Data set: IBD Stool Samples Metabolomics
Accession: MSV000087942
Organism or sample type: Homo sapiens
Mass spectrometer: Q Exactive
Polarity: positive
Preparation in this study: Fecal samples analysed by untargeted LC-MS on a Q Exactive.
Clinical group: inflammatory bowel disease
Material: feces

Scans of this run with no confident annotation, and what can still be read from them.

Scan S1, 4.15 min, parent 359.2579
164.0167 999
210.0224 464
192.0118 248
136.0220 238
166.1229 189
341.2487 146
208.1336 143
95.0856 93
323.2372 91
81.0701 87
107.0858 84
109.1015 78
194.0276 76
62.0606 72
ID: Mass differences fit H2O to 341.2487. Ion formula C23H35O3+; adduct and structure open. This scan alone may not settle the call. Some main peaks are unassigned, so the spectrum may be mixed.

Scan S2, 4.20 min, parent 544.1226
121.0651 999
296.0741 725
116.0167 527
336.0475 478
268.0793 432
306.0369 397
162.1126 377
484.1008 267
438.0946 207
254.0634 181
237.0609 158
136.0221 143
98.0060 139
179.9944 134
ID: Mass differences fit C2H4O2 to 484.1008. Fragments with one fitting formula: 162.1126 C7H16NO3+, 121.0651 C8H9O+.

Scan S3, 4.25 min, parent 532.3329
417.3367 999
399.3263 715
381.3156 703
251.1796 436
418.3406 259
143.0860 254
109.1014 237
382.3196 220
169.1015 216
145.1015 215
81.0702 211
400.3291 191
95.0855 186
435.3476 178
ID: Ion formula probably C27H50NO7S+. Estimated probability 0.59.

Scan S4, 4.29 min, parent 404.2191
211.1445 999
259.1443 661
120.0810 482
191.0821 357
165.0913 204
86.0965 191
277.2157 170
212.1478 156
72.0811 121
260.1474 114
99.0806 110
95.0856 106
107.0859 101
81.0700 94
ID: Fragments with one fitting formula: 165.0913 C10H13O2+, 120.0810 C8H10N+, 99.0806 C6H11O+, 86.0965 C5H12N+, 72.0811 C4H10N+. Often a marker: 120.0810 (phenylalanine immonium), 86.0965 (leucine or isoleucine immonium); isomers are possible. Ranked ion formulas (unconfirmed): C21H30N3O5+ 0.11.

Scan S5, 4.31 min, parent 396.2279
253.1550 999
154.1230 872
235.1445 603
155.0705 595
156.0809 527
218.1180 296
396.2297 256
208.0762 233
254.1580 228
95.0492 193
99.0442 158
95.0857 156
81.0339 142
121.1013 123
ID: Fragments with one fitting formula: 156.0809 C11H10N+, 155.0705 C8H11O3+, 154.1230 C9H16NO+, 99.0442 C5H7O2+, 95.0492 C6H7O+. Ranked ion formulas (unconfirmed): C23H30N3O3+ 0.10.

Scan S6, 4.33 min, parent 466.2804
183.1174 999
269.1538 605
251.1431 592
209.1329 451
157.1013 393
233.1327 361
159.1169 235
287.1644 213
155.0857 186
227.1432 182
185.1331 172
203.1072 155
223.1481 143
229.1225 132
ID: [M+NH4]+ of C25H36O7; a weak lead is CCC(C)(C)C(=O)OC1CC(C(=O)O)C=C2C=CC(C)C(CCC3CC(O)CC(=O)O3)C21 or something close to it. Estimated probability 0.50.
Candidates for C25H36O7 [M+NH4]+, with the chance of each: CCC(C)(C)C(=O)OC1CC(C(=O)O)C=C2C=CC(C)C(CCC3CC(O)CC(=O)O3)C21 (0.26) | CCC(C)(C)C(=O)OC1(C(=O)O)CC=CC2=CCC(C)C(CCC3CC(O)CC(=O)O3)C21 (0.04) | none of these (0.70)

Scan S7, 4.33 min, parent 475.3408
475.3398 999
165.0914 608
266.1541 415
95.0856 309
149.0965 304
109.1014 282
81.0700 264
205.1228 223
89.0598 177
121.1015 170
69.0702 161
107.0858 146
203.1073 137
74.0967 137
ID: Fragments with one fitting formula: 165.0914 C10H13O2+, 149.0965 C10H13O+, 109.1014 C8H13+, 95.0856 C7H11+, 81.0700 C6H9+.

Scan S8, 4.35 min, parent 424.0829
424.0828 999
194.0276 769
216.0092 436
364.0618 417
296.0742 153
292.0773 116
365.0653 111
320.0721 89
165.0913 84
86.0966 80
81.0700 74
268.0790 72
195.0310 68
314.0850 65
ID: Mass differences fit C2H4O2 to 364.0618. C20H19NNaO6S+; most likely C20H19NO6S as [M+Na]+. No structure assigned. Another ion of the same compound would help confirm this. Estimated probability 0.89.

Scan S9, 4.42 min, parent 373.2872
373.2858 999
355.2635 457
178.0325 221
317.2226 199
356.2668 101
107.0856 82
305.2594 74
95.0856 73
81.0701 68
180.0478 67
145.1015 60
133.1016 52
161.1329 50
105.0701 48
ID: Fragments with one fitting formula: 145.1015 C11H13+, 133.1016 C10H13+, 107.0856 C8H11+, 95.0856 C7H11+, 81.0701 C6H9+.

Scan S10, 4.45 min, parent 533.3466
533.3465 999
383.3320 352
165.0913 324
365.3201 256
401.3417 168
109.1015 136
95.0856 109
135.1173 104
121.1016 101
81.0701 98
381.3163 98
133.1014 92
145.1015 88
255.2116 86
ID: Fragments with one fitting formula: 135.1173 C10H15+, 121.1016 C9H13+, 109.1015 C8H13+, 95.0856 C7H11+, 81.0701 C6H9+.

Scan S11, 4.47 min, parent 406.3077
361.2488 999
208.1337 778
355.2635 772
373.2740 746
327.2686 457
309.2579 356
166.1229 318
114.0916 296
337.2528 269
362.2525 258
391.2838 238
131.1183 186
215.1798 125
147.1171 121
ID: Peaks explained: 361.2488 C21H33N2O3+, 215.1798 C16H23+, 208.1337 C12H18NO2+, 166.1229 C10H16NO+, 131.1183 C6H15N2O+, 114.0916 C6H12NO+. Ion formula probably C23H40N3O3+. Estimated probability 0.67.

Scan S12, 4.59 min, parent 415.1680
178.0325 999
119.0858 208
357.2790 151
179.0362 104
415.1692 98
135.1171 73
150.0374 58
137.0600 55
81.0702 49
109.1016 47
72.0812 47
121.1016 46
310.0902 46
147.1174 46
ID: Fragment formulas: 178.0325 C9H8NOS+, 135.1171 C10H15+, 119.0858 C9H11+. [M+H]+ of C22H26N2O4S; best candidate, uncertain: Diltiazem, COc1ccc(C2Sc3ccccc3N(CCN(C)C)C(=O)C2OC(C)=O)cc1. Class: Benzothiazepines. Estimated probability 0.56.
Candidates for C22H26N2O4S [M+H]+, with the chance of each: Diltiazem, COc1ccc(C2Sc3ccccc3N(CCN(C)C)C(=O)C2OC(C)=O)cc1 (0.56) | none of these (0.44)

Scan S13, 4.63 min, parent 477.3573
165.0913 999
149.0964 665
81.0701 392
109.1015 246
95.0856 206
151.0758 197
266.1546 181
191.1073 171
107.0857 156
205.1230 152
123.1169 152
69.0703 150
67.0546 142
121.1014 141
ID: Peaks explained: 165.0913 C10H13O2+, 149.0964 C10H13O+, 109.1015 C8H13+, 81.0701 C6H9+. C29H49O5+; most likely C29H48O5 as [M+H]+. No structure assigned. Class: Prenol lipids. Estimated probability 0.86.
Candidates for C29H48O5 [M+H]+, with the chance of each: CC1=C(C)C(=O)C(CCC(C)(O)CCCC(C)CCCC(C)CCCC(C)C(=O)O)=C(C)C1=O (0.12) | Cc1c(C)c2c(c(C)c1O)CCC(C)(CCCC(C)CCCC(C)(O)CCCC(C)C(=O)O)O2 (in silico) (0.09) | Cc1c(C)c2c(c(C)c1O)C=CC(C)(CCCC(CO)CCCC(CO)CCCC(C)CO)O2 (0.04) | none of these (0.75)

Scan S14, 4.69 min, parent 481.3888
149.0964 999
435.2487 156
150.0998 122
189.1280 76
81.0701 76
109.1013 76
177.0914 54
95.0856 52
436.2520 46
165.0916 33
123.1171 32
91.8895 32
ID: C29H53O5+; most likely C29H52O5 as [M+H]+. No structure assigned. Estimated probability 0.78.

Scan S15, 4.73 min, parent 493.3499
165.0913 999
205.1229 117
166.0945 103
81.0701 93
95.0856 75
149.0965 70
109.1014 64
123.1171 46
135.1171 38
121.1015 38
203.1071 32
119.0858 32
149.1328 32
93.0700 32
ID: Ion formula probably C27H50NaO6+.

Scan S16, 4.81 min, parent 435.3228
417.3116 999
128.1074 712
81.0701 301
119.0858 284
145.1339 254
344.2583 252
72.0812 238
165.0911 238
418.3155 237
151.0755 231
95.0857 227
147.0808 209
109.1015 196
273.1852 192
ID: Mass differences fit H2O to 417.3116. Ion formula probably C25H43N2O4+. This scan alone may not settle the call. Estimated probability 0.87.

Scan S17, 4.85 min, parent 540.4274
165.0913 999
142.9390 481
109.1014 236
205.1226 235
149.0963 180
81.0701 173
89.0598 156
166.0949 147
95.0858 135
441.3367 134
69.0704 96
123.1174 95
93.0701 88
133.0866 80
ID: Ion formula probably C31H58NO6+. This spectrum alone may not be enough to confirm it. Estimated probability 0.60.

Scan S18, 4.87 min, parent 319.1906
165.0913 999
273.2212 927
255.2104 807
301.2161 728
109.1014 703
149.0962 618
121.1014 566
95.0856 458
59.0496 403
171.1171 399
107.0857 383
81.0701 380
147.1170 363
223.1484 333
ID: Ion formula probably C19H27O4+. Estimated probability 0.80.

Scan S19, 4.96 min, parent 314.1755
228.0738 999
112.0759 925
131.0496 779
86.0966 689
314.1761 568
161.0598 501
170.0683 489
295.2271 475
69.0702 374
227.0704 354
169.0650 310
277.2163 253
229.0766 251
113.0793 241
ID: Ion formula C19H24NO3+; adduct and structure open. Class: Benzodioxoles. Estimated probability 1.00.

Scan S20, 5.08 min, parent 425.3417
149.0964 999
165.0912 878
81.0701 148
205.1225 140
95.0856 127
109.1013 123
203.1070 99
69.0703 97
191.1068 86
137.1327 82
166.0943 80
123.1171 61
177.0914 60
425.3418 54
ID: [M+H]+ of C29H44O2; a weak lead is alpha-Tocotrienol, CC(C)=CCCC(C)=CCCC(C)=CCCC1(C)CCc2c(C)c(O)c(C)c(C)c2O1 or something close to it. Class: Prenol lipids. Estimated probability 0.51.
Candidates, with the chance of each: alpha-Tocotrienol, CC(C)=CCCC(C)=CCCC(C)=CCCC1(C)CCc2c(C)c(O)c(C)c(C)c2O1 as [M+H]+ (0.43) | CC(C)=CCCC(C)=CCCC(C)=CCCC(C)(O)CCc1c(C)c(O)c(C)c(C)c1O as [M+H-H2O]+ (0.08) | CC(C)=CCCC(C)=CCCC(C)=CCCC(C)(O)CCc1c(C)c(C)c(O)c(O)c1C as [M+H-H2O]+ (0.07) | CC(C)=CCCC(C)=CCCC(C)=CCCC(C)(O)CCc1c(C)c(C)c(C)c(O)c1O as [M+H-H2O]+ (0.05) | C=CC(=C(C)CCC=C(C)CCCC(C)C)C1(C)CCc2c(C)c(O)c(C)c(C)c2O1 as [M+H]+ (0.05) | none of these (0.32)

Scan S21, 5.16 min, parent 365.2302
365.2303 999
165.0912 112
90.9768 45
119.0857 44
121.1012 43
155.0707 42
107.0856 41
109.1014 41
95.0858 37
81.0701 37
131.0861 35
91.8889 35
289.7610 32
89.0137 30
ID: Ion formula probably C19H34NaO5+. Another ion of the same compound would help confirm this. Estimated probability 0.73.

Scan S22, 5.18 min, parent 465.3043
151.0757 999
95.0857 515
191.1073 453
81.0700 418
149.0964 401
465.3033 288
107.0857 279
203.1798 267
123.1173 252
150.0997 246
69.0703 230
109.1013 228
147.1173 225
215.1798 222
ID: C27H45O4S+; most likely C27H48O6S as [M+H-2H2O]+. No structure assigned. Class: Steroids and steroid derivatives. This scan alone may not settle the call. Estimated probability 0.78.
Candidates, with the chance of each: CC(CCCC(C)C1CCC2C3C(O)CC4CC(O)CCC4(C)C3CCC12C)COS(=O)(=O)O as [M+H-2H2O]+ (in silico) (0.08) | CC(C)=CCCC(C)C1CCC2C3CC=C4CC(OS(=O)(=O)O)CCC4(C)C3CCC12C as [M+H]+ (0.06) | CC(C)C(CCC(C)C1CCC2C3C(O)CC4CC(O)CCC4(C)C3CCC12C)OS(=O)(=O)O as [M+H-2H2O]+ (0.04) | none of these (0.82)

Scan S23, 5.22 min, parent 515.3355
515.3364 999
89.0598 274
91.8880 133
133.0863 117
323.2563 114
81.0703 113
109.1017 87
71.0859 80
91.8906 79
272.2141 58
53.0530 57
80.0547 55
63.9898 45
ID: Fragments with one fitting formula: 133.0863 C6H13O3+, 109.1017 C8H13+, 89.0598 C4H9O2+, 81.0703 C6H9+, 71.0859 C5H11+. Often a marker: 133.0863 (polyethylene glycol unit), 89.0598 (polyethylene glycol unit); isomers are possible.

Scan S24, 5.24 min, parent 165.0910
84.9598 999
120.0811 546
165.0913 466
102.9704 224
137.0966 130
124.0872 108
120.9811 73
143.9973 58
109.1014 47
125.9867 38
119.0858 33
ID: Mass differences fit CO to 137.0966. Fragments with one fitting formula: 137.0966 C9H13O+, 124.0872 C6H10N3+, 120.0811 C8H10N+. Often a marker: 120.0811 (phenylalanine immonium); isomers are possible.

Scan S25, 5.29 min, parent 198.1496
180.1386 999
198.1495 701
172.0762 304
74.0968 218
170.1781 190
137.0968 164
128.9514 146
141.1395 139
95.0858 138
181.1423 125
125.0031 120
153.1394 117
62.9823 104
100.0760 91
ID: Mass differences fit H2O to 180.1386. Fragment formulas: 180.1386 C11H18NO+, 137.0968 C9H13O+, 74.0968 C4H12N+. Ion formula probably C11H20NO2+. Estimated probability 0.59.

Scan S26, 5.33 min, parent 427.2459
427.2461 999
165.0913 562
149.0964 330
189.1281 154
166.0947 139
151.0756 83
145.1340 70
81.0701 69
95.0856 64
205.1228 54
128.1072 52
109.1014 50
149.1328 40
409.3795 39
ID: [M+Na]+ of C24H36O5; probably lovastatin, CCC(C)C(=O)OC1CC(C)C=C2C=CC(C)C(CCC3CC(O)CC(=O)O3)C21 or a near isomer. Class: Lactones. This scan alone may not settle the call. Estimated probability 0.86.
Candidates for C24H36O5 [M+Na]+, with the chance of each: lovastatin, CCC(C)C(=O)OC1CC(C)C=C2C=CC(C)C(CCC3CC(O)CC(=O)O3)C21 (0.40) | CCC(C)C(=O)OC1CCC=C2C=CC(C)C(CCC3CC(O)CC(=O)O3)C21C (0.07) | CCC(C)C(=O)OC1CCC2CC23C=CC(C)C(CCC2CC(O)CC(=O)O2)C13 (0.06) | CC(C)CC(=O)OC1CC(C)C=C2C=CC(C)C(CCC3CC(O)CC(=O)O3)C21 (0.04) | none of these (0.43)

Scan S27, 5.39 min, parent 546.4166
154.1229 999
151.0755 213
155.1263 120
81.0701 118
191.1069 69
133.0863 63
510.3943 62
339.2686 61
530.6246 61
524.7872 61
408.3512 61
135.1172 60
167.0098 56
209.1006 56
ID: Ion formula probably C33H56NO5+. Estimated probability 0.74.

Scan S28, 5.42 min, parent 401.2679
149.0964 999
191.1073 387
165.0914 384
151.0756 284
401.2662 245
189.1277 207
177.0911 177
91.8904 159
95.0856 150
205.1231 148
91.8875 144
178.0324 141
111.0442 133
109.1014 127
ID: Fragments with one fitting formula: 165.0914 C10H13O2+, 149.0964 C10H13O+, 111.0442 C6H7O2+, 109.1014 C8H13+, 95.0856 C7H11+. Ranked ion formulas (unconfirmed): C25H37O4+ 0.23.

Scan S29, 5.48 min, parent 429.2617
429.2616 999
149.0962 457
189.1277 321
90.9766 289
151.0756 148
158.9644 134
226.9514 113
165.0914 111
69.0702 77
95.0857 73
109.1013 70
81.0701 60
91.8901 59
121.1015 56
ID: Fragments with one fitting formula: 165.0914 C10H13O2+, 149.0962 C10H13O+, 109.1013 C8H13+, 95.0857 C7H11+, 69.0702 C5H9+.
